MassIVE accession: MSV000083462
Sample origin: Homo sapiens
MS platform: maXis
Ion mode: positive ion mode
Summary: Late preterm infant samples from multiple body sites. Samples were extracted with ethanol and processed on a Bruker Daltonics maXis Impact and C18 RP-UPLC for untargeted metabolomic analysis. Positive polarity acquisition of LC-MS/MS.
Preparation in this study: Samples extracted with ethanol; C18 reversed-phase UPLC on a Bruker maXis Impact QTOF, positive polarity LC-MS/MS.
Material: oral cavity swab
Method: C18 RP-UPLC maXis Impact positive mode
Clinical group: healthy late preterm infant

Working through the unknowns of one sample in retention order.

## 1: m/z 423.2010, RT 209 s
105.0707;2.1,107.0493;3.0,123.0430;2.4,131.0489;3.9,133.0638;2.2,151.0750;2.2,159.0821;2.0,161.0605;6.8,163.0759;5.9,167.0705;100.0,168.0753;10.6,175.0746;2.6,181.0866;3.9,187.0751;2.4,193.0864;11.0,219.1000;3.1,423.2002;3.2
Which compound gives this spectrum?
[M+H]+ of C22H30O8; best candidate, uncertain: 5,5'-Dimethoxysecoisolariciresinol, COc1cc(CC(CO)C(CO)Cc2cc(OC)c(O)c(OC)c2)cc(OC)c1O. Likely class: Dibenzylbutane lignans. (p = 0.58).
Ranked candidates for C22H30O8 [M+H]+: 5,5'-Dimethoxysecoisolariciresinol, COc1cc(CC(CO)C(CO)Cc2cc(OC)c(O)c(OC)c2)cc(OC)c1O 0.58; COc1cc(CC(O)C(O)CC(O)CCc2cc(OC)c(O)c(OC)c2)ccc1O 0.04; something else 0.38
Assigned peaks: 423.2002: precursor; 193.0864: C11H13O3+; 167.0705: C9H11O3+; 163.0759: C10H11O2+; 161.0605: C10H9O2+

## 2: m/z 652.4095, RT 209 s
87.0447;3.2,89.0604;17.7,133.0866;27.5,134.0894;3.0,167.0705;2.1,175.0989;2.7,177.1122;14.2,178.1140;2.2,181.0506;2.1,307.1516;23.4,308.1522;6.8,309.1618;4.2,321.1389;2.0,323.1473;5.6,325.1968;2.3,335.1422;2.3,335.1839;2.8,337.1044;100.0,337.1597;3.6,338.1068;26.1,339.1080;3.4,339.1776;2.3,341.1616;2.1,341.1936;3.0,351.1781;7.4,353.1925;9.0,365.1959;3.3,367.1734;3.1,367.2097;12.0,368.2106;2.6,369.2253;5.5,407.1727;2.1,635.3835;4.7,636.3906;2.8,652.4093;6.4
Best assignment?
Composition C28H62NO15+; not identified further.

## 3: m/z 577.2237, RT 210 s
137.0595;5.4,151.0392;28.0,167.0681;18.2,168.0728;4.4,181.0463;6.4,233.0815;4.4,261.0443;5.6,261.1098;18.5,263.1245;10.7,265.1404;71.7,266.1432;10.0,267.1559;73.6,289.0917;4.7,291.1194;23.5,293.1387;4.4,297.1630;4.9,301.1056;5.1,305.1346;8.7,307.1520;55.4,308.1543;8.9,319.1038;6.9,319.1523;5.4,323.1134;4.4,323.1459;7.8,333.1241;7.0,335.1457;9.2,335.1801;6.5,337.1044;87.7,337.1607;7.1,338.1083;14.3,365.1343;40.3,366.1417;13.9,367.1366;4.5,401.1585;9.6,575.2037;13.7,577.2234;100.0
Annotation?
Likely formula C27H38O12 ([M+Na]+, ion C27H38NaO12+). Another ion of the same compound would help confirm this. (p = 0.87).
Assigned peaks: 577.2234: precursor; 337.1044: C18H18NaO5+; 335.1457: C16H24NaO6+; 323.1459: C15H24NaO6+; 323.1134: C16H19O7+; 319.1523: C16H24NaO5+; 319.1038: C13H19O9+; 307.1520: C15H24NaO5+; 305.1346: C24H17+; 301.1056: C15H18NaO5+; 267.1559: C13H24NaO4+; 265.1404: C13H22NaO4+; 261.1098: C13H18NaO4+; 233.0815: C13H13O4+; 167.0681: C7H12NaO3+; 151.0392: C8H7O3+; 137.0595: C8H9O2+

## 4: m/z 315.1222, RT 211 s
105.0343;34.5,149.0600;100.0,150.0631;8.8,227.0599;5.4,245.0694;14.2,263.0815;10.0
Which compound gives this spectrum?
[M+H]+ of C18H18O5; best candidate, uncertain: Diethylene glycol dibenzoate, O=C(OCCOCCOC(=O)c1ccccc1)c1ccccc1. (p = 0.55).
Ranked candidates for C18H18O5 [M+H]+: Diethylene glycol dibenzoate, O=C(OCCOCCOC(=O)c1ccccc1)c1ccccc1 0.55; something else 0.45
Assigned peaks: 149.0600: C9H9O2+; 105.0343: C7H5O+

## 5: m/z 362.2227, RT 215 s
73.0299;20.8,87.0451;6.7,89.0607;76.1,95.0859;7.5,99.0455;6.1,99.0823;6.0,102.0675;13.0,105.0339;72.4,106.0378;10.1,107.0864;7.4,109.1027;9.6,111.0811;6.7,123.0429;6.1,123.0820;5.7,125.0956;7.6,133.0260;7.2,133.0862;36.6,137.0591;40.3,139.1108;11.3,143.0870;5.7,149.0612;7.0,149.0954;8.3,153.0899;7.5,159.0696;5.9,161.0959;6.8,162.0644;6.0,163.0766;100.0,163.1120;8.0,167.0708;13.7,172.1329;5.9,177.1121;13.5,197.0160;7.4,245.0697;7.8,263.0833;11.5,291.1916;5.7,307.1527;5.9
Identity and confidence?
Fragments with one fitting formula: 143.0870 C11H11+, 111.0811 C7H11O+, 107.0864 C8H11+, 95.0859 C7H11+, 89.0607 C4H9O2+, 87.0451 C4H7O2+. Commonly read as 89.0607 (polyethylene glycol unit), though other structures fit. No confident formula. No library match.

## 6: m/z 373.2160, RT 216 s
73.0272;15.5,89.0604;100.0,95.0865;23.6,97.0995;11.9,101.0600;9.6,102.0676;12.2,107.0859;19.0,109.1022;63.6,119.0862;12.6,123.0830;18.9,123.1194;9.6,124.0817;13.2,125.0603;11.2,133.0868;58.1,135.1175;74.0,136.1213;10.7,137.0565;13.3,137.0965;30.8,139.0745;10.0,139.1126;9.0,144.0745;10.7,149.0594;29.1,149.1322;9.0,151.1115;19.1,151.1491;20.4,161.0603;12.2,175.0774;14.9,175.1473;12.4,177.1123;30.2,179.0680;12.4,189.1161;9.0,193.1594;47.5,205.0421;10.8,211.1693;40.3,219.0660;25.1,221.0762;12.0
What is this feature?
Fragments with one fitting formula: 151.1491 C11H19+, 149.1322 C11H17+, 139.1126 C9H15O+, 135.1175 C10H15+, 133.0868 C6H13O3+, 119.0862 C9H11+, 109.1022 C8H13+, 107.0859 C8H11+, 95.0865 C7H11+, 89.0604 C4H9O2+. Commonly read as 133.0868 (polyethylene glycol unit), 89.0604 (polyethylene glycol unit), though other structures fit. Formula candidates: C18H33N2O4S+, score 0.16. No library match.

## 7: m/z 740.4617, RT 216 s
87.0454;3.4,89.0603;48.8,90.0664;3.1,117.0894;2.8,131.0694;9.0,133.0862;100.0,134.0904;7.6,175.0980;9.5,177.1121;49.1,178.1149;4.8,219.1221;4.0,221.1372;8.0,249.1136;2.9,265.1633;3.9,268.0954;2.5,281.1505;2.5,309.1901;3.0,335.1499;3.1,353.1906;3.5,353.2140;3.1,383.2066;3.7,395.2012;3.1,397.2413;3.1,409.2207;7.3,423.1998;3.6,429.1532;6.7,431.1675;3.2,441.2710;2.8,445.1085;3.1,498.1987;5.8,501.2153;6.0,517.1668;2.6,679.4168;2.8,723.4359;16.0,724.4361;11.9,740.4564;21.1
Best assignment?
[M+NH4]+ of C32H66O17; best candidate, uncertain: HO-PEG16-OH, OCCOCCOCCOCCOCCOCCOCCOCCOCCOCCOCCOCCOCCOCCOCCOCCO. Likely class: Organooxygen compounds. (p = 0.67).
Ranked candidates for C32H66O17 [M+NH4]+: HO-PEG16-OH, OCCOCCOCCOCCOCCOCCOCCOCCOCCOCCOCCOCCOCCOCCOCCOCCO 0.67; something else 0.33
Assigned peaks: 724.4361: C31H66NO17+; 723.4359: C32H67O17+; 219.1221: C10H19O5+; 177.1121: C8H17O4+; 175.0980: C8H15O4+; 133.0862: C6H13O3+; 89.0603: C4H9O2+

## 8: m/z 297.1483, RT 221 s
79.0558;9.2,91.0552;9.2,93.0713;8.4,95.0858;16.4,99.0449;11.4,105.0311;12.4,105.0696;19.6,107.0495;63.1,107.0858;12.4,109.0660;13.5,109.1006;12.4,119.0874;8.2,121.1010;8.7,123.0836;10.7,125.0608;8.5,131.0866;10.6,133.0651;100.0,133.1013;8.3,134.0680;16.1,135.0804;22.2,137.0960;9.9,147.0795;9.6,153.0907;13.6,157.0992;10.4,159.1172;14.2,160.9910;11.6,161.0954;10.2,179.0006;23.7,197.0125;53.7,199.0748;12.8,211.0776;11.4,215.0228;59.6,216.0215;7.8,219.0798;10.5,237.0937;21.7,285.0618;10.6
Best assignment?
Likely formula C19H20O3 ([M+H]+, ion C19H21O3+). This scan alone may not settle the call. (p = 0.81).
Assigned peaks: 219.0798: C16H11O+; 199.0748: C13H11O2+; 159.1172: C12H15+; 153.0907: C9H13O2+; 137.0960: C9H13O+; 135.0804: C9H11O+; 133.1013: C10H13+; 133.0651: C9H9O+; 131.0866: C10H11+; 125.0608: C7H9O2+; 121.1010: C9H13+; 109.1006: C8H13+; 109.0660: C7H9O+; 107.0858: C8H11+; 107.0495: C7H7O+; 105.0696: C8H9+; 99.0449: C5H7O2+; 95.0858: C7H11+; 91.0552: C7H7+

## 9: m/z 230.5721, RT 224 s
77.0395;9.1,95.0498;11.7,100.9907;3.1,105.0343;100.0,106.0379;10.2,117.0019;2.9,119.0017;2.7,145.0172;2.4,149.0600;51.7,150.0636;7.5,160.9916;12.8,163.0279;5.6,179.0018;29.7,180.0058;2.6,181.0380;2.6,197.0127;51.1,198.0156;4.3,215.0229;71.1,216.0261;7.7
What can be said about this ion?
No confident formula. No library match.

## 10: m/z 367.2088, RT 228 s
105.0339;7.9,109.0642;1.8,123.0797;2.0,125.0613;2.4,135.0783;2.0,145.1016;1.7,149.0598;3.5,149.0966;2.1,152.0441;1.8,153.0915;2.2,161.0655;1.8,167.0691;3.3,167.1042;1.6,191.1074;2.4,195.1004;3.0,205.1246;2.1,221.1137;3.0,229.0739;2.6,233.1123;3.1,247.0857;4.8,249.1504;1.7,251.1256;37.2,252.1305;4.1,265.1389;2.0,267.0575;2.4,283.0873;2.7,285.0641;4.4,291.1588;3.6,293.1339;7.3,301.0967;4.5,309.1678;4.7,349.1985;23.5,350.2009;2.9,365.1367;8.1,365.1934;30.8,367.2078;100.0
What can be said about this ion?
Ion formula probably C18H32NaO6+. This scan alone may not settle the call. (p = 0.80).
Assigned peaks: 367.2078: precursor; 349.1985: C18H30NaO5+; 309.1678: C15H26NaO5+; 251.1256: C12H20NaO4+; 249.1504: C15H21O3+; 195.1004: C9H16NaO3+; 191.1074: C12H15O2+; 167.1042: C8H16NaO2+; 167.0691: C7H12NaO3+; 153.0915: C9H13O2+; 149.0966: C10H13O+; 149.0598: C9H9O2+; 145.1016: C11H13+; 135.0783: C7H12NaO+; 109.0642: C7H9O+; 105.0339: C7H5O+

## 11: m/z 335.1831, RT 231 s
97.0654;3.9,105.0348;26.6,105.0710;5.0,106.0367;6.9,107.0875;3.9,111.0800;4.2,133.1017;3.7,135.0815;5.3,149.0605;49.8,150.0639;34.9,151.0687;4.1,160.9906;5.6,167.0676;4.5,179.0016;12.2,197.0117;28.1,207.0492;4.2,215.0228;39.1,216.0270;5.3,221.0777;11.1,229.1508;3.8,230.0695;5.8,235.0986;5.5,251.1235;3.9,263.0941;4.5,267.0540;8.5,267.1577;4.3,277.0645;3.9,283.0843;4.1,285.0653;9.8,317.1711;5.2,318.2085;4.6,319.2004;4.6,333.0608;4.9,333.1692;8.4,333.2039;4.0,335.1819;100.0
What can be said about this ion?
Ion formula probably C17H28NaO5+. This spectrum alone may not be enough to confirm it.

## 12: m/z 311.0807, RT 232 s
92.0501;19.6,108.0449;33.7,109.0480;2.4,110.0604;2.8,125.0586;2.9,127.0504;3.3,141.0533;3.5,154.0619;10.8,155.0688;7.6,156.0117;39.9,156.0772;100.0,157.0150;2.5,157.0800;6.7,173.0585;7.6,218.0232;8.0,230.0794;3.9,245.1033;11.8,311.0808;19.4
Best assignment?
[M+H]+ of C12H14N4O4S, probably Sulfadimethoxine, COc1cc(NS(=O)(=O)c2ccc(N)cc2)nc(OC)n1. Likely class: Benzene and substituted derivatives. (p = 0.79).
Ranked candidates for C12H14N4O4S [M+H]+: Sulfadimethoxine, COc1cc(NS(=O)(=O)c2ccc(N)cc2)nc(OC)n1 0.79; sulphamoprine, COc1cc(OC)nc(NS(=O)(=O)c2ccc(N)cc2)n1 0.09; Sulfadoxine, COc1ncnc(NS(=O)(=O)c2ccc(N)cc2)c1OC 0.05; something else 0.07
Assigned peaks: 311.0808: precursor; 245.1033: C12H13N4O2+; 218.0232: C6H8N3O4S+ (piece *S(=O)(=O)Nc1cc(OC)nc(OC)n1); 156.0772: C6H10N3O2+ (piece *Nc1cc(OC)nc(OC)n1); 156.0117: C6H6NO2S+ (piece *S(=O)(=O)c1ccc(N)cc1); 154.0619: C6H8N3O2+ (piece *Nc1cc(OC)nc(OC)n1); 108.0449: C6H6NO+; 92.0501: C6H6N+ (piece *c1ccc(N)cc1)

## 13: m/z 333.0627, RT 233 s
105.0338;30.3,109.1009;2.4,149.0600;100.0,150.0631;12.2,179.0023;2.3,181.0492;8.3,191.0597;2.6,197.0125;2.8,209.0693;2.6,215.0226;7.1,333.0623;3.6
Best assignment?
[M+Na]+ of C12H14N4O4S; best candidate, uncertain: Sulfadimethoxine, COc1cc(NS(=O)(=O)c2ccc(N)cc2)nc(OC)n1. Likely class: Benzene and substituted derivatives. Another ion of the same compound would help confirm this. (p = 0.69).
Assigned peaks: 333.0623: precursor; 149.0600: C9H9O2+; 105.0338: C7H5O+

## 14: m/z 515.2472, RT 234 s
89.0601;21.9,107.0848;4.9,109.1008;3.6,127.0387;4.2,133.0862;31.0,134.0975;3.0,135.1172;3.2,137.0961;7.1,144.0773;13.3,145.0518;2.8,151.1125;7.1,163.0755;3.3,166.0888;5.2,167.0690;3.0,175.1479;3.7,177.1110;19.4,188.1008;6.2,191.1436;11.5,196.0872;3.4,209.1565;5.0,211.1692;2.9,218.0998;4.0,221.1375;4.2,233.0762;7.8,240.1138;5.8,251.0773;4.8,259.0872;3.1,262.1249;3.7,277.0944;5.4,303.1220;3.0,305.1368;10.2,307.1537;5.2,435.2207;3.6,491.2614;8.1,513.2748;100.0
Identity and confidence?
Ion formula probably C25H39O11+. This scan alone may not settle the call.

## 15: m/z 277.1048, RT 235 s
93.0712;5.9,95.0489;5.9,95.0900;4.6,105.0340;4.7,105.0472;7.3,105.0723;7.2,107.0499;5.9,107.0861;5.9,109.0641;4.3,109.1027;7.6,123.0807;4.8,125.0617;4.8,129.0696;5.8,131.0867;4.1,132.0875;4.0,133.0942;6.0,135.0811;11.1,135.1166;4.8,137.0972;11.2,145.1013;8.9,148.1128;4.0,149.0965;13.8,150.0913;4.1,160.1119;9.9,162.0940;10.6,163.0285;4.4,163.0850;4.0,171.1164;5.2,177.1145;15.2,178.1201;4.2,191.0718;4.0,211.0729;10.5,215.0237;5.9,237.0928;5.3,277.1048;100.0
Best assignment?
Ion formula probably C13H18NaO5+.

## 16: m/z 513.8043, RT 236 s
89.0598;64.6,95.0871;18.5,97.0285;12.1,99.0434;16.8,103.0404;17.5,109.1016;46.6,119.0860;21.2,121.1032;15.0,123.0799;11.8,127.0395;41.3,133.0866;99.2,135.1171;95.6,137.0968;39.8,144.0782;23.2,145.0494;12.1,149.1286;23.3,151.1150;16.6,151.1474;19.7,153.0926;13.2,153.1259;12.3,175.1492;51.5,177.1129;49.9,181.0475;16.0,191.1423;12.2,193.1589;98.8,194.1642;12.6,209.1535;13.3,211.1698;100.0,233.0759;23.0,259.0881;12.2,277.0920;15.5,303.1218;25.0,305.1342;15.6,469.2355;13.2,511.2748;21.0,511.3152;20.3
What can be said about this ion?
Fragments with one fitting formula: 149.1286 C6H17N2O2+, 135.1171 C10H15+, 119.0860 C9H11+, 109.1016 C8H13+, 89.0598 C4H9O2+. Commonly read as 89.0598 (polyethylene glycol unit), though other structures fit. No confident formula. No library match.
